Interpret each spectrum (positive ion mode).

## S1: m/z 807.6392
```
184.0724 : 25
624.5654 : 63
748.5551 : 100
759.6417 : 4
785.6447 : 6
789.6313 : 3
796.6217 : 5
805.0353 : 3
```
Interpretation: Best ion formula, uncertain: C45H89N2NaO6P+. This scan alone may not settle the call. Observed at 432 s.

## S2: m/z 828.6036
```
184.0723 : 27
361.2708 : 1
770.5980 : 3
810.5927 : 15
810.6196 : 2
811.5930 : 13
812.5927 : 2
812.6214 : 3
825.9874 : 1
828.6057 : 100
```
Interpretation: Precursor loses H2O to 810.5927. Best ion formula, uncertain: C46H87NO9P+. This scan alone may not settle the call. Observed at 409 s.

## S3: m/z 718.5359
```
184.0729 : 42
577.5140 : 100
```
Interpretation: Best ion formula, uncertain: C39H77NO8P+. Class: Glycerophospholipids. Estimated probability 0.81. Observed at 410 s.

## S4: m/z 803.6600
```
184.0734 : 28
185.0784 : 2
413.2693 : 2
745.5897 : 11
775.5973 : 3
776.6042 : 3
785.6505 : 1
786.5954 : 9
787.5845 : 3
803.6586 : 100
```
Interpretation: C45H92N2O7P+; most likely C45H91N2O7P as [M+H]+. No structure assigned. Estimated probability 0.71. Observed at 419 s.

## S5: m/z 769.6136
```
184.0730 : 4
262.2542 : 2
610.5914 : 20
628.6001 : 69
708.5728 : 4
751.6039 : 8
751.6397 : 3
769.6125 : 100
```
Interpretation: Precursor loses H2O to 751.6039, C2H8NO4P to 628.6001. Observed at 444 s.

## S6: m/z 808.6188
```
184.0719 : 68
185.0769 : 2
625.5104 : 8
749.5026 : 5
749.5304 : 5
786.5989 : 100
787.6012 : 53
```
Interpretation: Best ion formula, uncertain: C45H88NNaO7P+. Another ion of the same compound would help confirm this. Observed at 424 s.

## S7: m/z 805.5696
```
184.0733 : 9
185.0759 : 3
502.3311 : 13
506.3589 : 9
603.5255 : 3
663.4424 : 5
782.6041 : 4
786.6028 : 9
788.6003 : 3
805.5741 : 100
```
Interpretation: Best ion formula, uncertain: C42H82N2O10P+. Another ion of the same compound would help confirm this. Estimated probability 0.78. Observed at 417 s.

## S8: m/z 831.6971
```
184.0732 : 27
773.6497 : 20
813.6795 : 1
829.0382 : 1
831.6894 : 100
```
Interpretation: C47H96N2O7P+; most likely C47H95N2O7P as [M+H]+. No structure assigned. This scan alone may not settle the call. Estimated probability 0.72. Observed at 449 s.

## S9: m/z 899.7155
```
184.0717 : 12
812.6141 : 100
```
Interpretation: Best ion formula, uncertain: C51H100N2O8P+. Observed at 428 s.

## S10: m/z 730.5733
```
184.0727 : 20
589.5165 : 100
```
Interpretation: Candidate ion formulas, none certain: C41H81NO7P+ (88% of fragment height); C48H76NO4+ (88% of fragment height). The first would be C41H80NO7P as [M+H]+. Observed at 405 s.

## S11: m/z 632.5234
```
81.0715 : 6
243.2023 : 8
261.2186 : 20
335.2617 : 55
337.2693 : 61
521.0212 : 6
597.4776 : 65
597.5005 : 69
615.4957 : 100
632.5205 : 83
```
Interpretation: The ion is C39H70NO5+. Observed at 420 s.

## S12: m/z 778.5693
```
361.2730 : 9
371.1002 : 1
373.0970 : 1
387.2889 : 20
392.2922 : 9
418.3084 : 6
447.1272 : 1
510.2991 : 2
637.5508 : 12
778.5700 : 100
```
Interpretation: Precursor loses C2H8NO4P to 637.5508. Tentatively the lipid PE O-40:6 (C45H80NO7P, [M+H]+). Estimated probability 0.55. Observed at 445 s.

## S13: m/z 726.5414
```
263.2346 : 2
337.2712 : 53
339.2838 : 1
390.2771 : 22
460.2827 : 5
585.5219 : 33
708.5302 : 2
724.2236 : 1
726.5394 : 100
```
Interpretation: Precursor loses C2H8NO4P to 585.5219. The ion is C41H77NO7P+. Class: Glycerophospholipids. Estimated probability 0.99. Observed at 410 s.

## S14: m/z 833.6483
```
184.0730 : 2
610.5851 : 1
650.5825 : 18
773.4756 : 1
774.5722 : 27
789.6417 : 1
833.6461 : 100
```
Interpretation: Likely the lipid SM 42:3;O2 (C47H91N2O6P, [M+Na]+). Estimated probability 0.80. Observed at 440 s.

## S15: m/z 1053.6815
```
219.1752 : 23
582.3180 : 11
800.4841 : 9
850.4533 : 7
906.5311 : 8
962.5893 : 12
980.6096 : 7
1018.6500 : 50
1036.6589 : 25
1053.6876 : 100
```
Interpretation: Precursor loses NH3 to 1036.6589, H2O + NH3 to 1018.6500. Observed at 450 s.

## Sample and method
Organism: Homo sapiens
Sample: clinical group: metabolic syndrome; material: plasma; time: visit 3
Title: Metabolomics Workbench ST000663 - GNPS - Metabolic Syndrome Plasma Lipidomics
